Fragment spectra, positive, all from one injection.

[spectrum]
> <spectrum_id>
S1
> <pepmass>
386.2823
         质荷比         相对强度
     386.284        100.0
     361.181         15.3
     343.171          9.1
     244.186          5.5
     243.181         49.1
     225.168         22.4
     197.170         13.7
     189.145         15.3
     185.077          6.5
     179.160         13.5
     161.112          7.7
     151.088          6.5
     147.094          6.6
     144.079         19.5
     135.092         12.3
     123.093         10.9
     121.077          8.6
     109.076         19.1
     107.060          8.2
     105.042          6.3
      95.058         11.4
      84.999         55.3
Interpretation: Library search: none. Formula: undetermined. Fragments with one fitting formula: 109.076 C6H9N2+, 107.060 C6H7N2+. Observed at 3.9 min.

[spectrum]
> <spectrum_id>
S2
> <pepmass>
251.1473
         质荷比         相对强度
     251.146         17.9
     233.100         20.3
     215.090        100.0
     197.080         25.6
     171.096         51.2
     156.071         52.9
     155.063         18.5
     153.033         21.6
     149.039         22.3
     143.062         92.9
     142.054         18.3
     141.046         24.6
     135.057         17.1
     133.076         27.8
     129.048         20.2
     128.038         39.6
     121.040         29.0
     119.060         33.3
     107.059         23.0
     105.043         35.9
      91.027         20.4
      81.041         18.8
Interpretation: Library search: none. Formula: undetermined. Observed at 3.9 min.

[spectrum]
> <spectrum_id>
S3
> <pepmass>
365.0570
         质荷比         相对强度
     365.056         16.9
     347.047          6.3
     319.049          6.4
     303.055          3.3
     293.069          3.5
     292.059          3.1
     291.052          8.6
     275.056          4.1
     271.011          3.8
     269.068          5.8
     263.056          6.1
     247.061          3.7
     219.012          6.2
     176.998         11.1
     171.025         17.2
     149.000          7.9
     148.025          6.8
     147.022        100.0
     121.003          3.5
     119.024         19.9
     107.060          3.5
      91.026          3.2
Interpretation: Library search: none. Ranked ion formulas (unconfirmed): C16H11F2N2O6+ (92% of fragment height). Observed at 3.8 min.

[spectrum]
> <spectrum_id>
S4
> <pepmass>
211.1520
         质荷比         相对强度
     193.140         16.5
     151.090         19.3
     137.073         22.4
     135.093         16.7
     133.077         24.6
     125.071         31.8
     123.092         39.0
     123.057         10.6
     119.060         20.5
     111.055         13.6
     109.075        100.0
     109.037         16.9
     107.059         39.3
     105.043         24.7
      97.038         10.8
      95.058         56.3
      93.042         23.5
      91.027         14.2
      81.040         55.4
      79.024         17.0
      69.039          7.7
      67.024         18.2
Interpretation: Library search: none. Formula: undetermined. Neutral losses: H2O to 193.140. Observed at 3.9 min.

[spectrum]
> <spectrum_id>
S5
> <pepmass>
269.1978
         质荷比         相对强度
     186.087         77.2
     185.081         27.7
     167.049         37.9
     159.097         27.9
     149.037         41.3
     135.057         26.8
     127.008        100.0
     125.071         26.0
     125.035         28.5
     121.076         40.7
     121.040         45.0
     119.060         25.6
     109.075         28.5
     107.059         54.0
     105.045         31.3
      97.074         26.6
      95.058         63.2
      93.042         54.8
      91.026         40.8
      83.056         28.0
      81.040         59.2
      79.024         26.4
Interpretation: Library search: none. Formula: undetermined. Fragments with one fitting formula: 125.071 C6H9N2O+, 121.076 C7H9N2+, 119.060 C7H7N2+, 105.045 C6H5N2+. Observed at 3.9 min.

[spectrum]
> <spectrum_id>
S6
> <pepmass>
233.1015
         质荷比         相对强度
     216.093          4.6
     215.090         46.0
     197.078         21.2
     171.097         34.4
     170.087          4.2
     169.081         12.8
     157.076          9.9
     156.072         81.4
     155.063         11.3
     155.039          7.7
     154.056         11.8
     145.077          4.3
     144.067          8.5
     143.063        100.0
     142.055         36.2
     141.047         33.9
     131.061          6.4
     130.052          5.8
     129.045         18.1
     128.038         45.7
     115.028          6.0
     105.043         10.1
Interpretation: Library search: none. Formula: undetermined. Neutral losses: H2O to 215.090. Fragments with one fitting formula: 129.045 C8H5N2+. Observed at 3.9 min.

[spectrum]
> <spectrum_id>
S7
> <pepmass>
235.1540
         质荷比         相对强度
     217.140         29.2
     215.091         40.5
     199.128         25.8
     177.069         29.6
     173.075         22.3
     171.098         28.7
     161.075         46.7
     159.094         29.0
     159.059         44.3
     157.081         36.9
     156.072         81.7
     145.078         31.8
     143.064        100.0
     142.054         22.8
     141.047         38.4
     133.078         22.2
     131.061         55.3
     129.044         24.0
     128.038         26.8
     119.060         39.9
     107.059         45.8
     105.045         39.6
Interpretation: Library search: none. Formula: undetermined. Fragments with one fitting formula: 119.060 C7H7N2+, 105.045 C6H5N2+. Observed at 3.9 min.

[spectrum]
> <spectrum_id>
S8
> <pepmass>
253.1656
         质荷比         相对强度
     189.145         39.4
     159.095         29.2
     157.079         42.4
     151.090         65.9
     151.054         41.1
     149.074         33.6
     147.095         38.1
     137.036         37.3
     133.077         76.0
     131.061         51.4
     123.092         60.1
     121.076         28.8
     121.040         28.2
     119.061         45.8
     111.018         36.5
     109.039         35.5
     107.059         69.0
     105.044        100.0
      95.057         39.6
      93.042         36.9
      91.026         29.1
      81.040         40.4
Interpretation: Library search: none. Formula: undetermined. Fragments with one fitting formula: 123.092 C7H11N2+, 121.076 C7H9N2+, 119.061 C7H7N2+, 109.039 C5H5N2O+. Observed at 3.9 min.

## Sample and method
Species named by the depositors: Several mushrooms species
MS platform: impact HD
Run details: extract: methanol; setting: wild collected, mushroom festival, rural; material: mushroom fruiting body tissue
Data set: Mount Pisgah Mushrooms 2019 Samples
Keywords: Mushrooms, Mount Pisgah
